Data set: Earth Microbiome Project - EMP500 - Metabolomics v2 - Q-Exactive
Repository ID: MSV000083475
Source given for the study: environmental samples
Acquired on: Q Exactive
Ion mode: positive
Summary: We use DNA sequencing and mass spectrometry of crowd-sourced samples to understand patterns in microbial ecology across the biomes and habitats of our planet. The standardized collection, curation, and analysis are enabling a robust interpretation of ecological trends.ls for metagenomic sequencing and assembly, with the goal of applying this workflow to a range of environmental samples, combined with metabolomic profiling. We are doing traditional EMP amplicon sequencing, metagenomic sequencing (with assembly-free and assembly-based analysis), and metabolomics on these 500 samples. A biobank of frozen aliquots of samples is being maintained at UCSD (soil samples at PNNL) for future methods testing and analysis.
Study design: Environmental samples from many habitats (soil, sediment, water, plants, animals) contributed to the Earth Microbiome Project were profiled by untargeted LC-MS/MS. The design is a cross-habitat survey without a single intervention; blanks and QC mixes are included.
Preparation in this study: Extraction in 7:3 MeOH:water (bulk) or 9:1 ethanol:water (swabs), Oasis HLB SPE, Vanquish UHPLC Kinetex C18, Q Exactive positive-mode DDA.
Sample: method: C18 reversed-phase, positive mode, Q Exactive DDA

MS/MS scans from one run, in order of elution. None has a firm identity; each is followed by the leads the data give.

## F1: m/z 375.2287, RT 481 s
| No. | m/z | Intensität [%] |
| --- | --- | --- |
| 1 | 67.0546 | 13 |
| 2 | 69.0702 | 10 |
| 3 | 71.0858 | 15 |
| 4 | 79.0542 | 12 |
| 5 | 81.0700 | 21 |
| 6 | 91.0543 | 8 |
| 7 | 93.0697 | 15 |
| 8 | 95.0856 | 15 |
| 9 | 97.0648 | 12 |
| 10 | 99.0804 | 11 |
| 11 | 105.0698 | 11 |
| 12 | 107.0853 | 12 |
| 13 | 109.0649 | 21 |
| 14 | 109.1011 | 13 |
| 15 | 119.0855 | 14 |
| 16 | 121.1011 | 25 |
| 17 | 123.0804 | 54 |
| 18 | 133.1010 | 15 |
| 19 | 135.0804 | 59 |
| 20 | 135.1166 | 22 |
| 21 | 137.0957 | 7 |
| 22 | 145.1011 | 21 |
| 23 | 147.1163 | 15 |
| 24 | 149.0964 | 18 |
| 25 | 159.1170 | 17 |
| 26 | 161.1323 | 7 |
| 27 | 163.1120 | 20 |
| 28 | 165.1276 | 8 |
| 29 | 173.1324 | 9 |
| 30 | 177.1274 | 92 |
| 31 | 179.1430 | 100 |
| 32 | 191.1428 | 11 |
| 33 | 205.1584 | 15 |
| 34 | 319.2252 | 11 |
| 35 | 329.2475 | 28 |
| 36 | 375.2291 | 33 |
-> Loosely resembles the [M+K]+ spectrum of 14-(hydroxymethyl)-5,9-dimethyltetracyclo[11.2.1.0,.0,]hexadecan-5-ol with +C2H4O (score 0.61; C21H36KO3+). Candidate ion formulas, none certain: C21H31N2O4+ 0.23. Low-mass fragments fit 173.1324 C13H17+, 165.1276 C11H17O+, 163.1120 C11H15O+, 161.1323 C12H17+, 159.1170 C12H15+, 149.0964 C10H13O+, 147.1163 C11H15+, 145.1011 C11H13+, 137.0957 C9H13O+, 135.1166 C10H15+, 135.0804 C9H11O+, 133.1010 C10H13+, 123.0804 C8H11O+, 121.1011 C9H13+, 119.0855 C9H11+, 109.1011 C8H13+, 109.0649 C7H9O+, 107.0853 C8H11+, 105.0698 C8H9+, 99.0804 C6H11O+, 97.0648 C6H9O+, 95.0856 C7H11+, 93.0697 C7H9+, 91.0543 C7H7+, 81.0700 C6H9+, 79.0542 C6H7+, 71.0858 C5H11+, 69.0702 C5H9+, 67.0546 C5H7+.

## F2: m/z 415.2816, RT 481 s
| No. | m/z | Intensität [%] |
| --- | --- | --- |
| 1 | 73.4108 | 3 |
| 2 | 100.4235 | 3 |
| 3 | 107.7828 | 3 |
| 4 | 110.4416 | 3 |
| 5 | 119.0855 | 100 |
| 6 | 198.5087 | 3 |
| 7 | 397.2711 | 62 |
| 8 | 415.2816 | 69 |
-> Likely formula C24H40O4 ([M+Na]+, ion C24H40NaO4+).
Assigned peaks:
- m/z 415.2816 C24H40NaO4+ precursor
- m/z 397.2711 C24H38NaO3+ (H2O lost)
- m/z 119.0855 C9H11+
Structure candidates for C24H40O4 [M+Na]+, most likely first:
- Deoxycholic acid, CC(CCC(=O)O)C1CCC2C3CCC4CC(O)CCC4(C)C3CC(O)C12C (0.18)
- Hyodeoxycholic acid, CC(CCC(=O)O)C1CCC2C3CC(O)C4CC(O)CCC4(C)C3CCC12C (0.09)
- CCCCC(CC)CC(O)C=CC1C(O)CC2CC(=CCCCC(=O)O)CC21 (0.08)
- Isodeoxycholic acid, CC(CCC(=O)O)C1CCC2C3C(O)CC4CCCCC4(C)C3CC(O)C12C (0.06)
- CCCCC1(C(O)C=CC2CCC(=O)C2CCCCCCCC(=O)O)CCC1 (0.05)
- not listed (0.54)

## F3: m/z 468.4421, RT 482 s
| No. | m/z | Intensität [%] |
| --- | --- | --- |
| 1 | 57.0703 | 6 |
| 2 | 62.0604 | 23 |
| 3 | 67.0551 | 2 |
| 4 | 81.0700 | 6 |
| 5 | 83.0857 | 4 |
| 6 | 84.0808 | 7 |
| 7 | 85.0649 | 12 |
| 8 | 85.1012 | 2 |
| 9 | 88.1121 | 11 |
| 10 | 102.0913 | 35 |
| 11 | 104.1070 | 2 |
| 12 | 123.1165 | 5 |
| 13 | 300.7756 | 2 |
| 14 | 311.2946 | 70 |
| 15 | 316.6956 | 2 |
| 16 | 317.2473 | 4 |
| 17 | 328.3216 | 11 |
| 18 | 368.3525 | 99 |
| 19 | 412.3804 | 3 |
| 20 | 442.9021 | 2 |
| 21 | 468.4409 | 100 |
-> [M+H]+ of C29H57NO3; probably CCCCCCCCCCCCCCCCCC(=O)OCCN1C(C)(C)CC(O)CC1(C)C or a near isomer. Class: Fatty Acyls.
Assigned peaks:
- m/z 468.4409 C29H58NO3+ precursor
- m/z 368.3525 C23H46NO2+ (C6H12O lost)
- m/z 328.3216 C20H42NO2+ (C9H16O lost)
- m/z 311.2946 C20H39O2+ (C9H19NO lost)
- m/z 123.1165 C9H15+
- m/z 102.0913 C5H12NO+
- m/z 88.1121 C5H14N+
- m/z 85.0649 C5H9O+
- m/z 84.0808 C5H10N+
- m/z 83.0857 C6H11+
- m/z 81.0700 C6H9+
- m/z 62.0604 C2H8NO+
- m/z 57.0703 C4H9+
Structure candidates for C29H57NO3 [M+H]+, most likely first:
- CCCCCCCCCCCCCCCCCC(=O)OCCN1C(C)(C)CC(O)CC1(C)C (0.71)
- not listed (0.29)
